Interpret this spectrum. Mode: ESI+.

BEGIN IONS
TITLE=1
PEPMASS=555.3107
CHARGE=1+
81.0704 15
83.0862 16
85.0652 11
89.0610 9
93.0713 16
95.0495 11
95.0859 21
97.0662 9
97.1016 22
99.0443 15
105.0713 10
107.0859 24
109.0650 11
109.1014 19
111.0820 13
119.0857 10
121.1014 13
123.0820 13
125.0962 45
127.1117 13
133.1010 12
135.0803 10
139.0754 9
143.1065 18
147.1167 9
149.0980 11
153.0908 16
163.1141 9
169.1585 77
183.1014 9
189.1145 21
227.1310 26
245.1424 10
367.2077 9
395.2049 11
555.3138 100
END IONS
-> Best ion formula, uncertain: C27H48NaO10+. RT 273 s.
Peaks: 81.0704 C6H9+ | 83.0862 C6H11+ | 85.0652 C5H9O+ | 95.0495 C6H7O+ | 95.0859 C7H11+ | 97.1016 C7H13+ | 99.0443 C5H7O2+ | 107.0859 C8H11+ | 109.0650 C7H9O+ | 109.1014 C8H13+ | 119.0857 C9H11+ | 121.1014 C9H13+ | 125.0962 C8H13O+ | 127.1117 C8H15O+ | 133.1010 C10H13+ | 135.0803 C9H11O+ | 139.0754 C8H11O2+ | 143.1065 C8H15O2+ | 147.1167 C11H15+ | 153.0908 C9H13O2+ | 169.1585 C11H21O+ | 183.1014 C10H15O3+ | 395.2049 C19H32NaO7+ | 555.3138 C27H48NaO10+ (precursor)

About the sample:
Listed for the study as a whole: Homo sapiens, environmental samples
Acquired on: Orbitrap (Q-Exactive)
Study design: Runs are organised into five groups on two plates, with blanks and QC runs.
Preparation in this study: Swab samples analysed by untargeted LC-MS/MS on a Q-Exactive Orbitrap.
Material: swab
